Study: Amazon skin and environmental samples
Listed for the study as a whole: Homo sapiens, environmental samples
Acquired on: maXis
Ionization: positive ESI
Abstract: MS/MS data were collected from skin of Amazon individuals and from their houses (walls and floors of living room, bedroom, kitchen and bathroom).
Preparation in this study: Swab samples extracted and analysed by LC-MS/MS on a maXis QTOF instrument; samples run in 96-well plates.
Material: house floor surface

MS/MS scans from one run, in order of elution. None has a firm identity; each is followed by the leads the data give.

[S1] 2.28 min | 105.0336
77.039[414] C6H5+
78.040[92]
89.966[75]
95.050[97]
102.929[52]
105.032[999] C7H5O+ (precursor)
Annotation: Ion formula C7H5O+; adduct and structure open. This scan alone may not settle the call.
Candidates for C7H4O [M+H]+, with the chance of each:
hepta-2,4,6-triyn-1-ol, C#CC#CC#CCO, p=0.14
bicyclo[4.1.0]hepta-1,3,5-trien-7-one, O=c1c2ccccc12, p=0.03
none of these, p=0.83

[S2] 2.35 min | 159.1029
86.057[60]
90.006[71]
95.086[52] C7H11+
96.096[61]
97.066[241] C6H9O+
97.969[43]
98.070[51]
99.081[132] C6H11O+
100.112[65]
102.093[49]
105.035[183]
112.081[54]
113.100[52]
113.965[100]
113.983[58]
116.976[50]
117.034[65]
117.054[50] C5H9O3+
123.085[166]
126.991[51]
128.066[60]
128.950[45]
131.051[72]
133.000[68]
139.053[59]
140.068[48]
140.117[58]
141.055[109]
141.091[999] C8H13O2+
141.958[71]
142.094[162]
142.122[59]
146.043[73]
148.034[147]
155.980[68]
159.103[284] C8H15O3+ (precursor)
Annotation: Ion C8H15O3+, likely [M+H]+ of C8H14O3; structure open. This scan alone may not settle the call.

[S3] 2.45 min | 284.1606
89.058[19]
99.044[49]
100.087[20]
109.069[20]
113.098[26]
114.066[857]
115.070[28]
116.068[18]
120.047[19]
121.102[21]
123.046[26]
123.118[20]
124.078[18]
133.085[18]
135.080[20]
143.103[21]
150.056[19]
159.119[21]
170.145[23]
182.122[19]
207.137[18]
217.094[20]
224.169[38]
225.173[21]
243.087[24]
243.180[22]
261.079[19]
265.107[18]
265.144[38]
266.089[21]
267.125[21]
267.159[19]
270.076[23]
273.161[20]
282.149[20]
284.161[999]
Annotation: Small ions: 99.044 C5H7O2+. Formula candidates: C13H22N3O4+ 0.47.

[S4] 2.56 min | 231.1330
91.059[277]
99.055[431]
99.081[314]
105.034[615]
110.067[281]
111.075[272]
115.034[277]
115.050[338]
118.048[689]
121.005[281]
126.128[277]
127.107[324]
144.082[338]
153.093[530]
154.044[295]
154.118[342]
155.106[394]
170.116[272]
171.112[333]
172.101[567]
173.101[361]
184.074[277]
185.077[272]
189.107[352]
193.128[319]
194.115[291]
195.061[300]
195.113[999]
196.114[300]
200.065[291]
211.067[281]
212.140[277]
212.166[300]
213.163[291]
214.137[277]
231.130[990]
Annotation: Precursor loses C2H4O2 to 171.112. Small ions: 126.128 C8H16N+, 115.050 C4H7N2O2+, 99.081 C6H11O+, 99.055 C4H7N2O+.

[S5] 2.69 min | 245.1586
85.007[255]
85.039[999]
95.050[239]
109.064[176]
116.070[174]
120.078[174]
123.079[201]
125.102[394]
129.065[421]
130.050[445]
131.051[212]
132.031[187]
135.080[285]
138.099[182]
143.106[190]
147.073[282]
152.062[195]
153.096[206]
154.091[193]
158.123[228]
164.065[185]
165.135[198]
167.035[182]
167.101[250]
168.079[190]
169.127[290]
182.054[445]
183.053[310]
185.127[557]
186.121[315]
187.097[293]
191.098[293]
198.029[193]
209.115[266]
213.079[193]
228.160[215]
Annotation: Small ions: 116.070 C5H10NO2+, 85.039 C3H5N2O+.

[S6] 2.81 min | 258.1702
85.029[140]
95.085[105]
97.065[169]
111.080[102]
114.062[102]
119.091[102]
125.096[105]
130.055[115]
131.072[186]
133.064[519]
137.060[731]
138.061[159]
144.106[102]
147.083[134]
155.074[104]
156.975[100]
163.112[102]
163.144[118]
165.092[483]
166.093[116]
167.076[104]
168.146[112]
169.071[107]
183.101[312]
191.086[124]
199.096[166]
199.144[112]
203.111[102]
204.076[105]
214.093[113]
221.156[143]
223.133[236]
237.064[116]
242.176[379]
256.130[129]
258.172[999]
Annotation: Ion formula probably C13H24NO4+.

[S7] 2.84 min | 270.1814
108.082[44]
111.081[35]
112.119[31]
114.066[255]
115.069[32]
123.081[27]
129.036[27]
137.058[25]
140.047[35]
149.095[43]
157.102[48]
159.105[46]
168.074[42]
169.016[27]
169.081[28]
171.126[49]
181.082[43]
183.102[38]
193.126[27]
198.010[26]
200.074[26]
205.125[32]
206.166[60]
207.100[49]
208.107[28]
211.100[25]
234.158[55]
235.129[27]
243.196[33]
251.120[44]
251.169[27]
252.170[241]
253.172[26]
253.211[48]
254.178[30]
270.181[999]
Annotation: Precursor loses H2O to 252.170, CH2O2 + H2O to 206.166. Formula candidates: C13H24N3O3+ 0.87. If right, neutral C13H23N3O3, [M+H]+. Under C13H24N3O3+: assigned ions: 252.170 C13H22N3O2+, 208.107 C10H14N3O2+, 206.166 C12H20N3+, 183.102 C10H15O3+, 157.102 C12H13+, 123.081 C8H11O+, 114.066 C4H8N3O+, 111.081 C7H11O+.

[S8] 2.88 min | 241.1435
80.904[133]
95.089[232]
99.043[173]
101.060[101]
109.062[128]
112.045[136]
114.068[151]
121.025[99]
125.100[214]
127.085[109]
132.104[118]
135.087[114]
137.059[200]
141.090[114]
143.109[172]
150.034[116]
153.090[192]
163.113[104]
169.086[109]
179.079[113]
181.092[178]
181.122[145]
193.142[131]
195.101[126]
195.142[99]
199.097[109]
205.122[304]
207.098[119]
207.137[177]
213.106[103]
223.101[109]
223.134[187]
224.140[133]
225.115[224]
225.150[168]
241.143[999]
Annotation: Ion formula probably C13H21O4+.
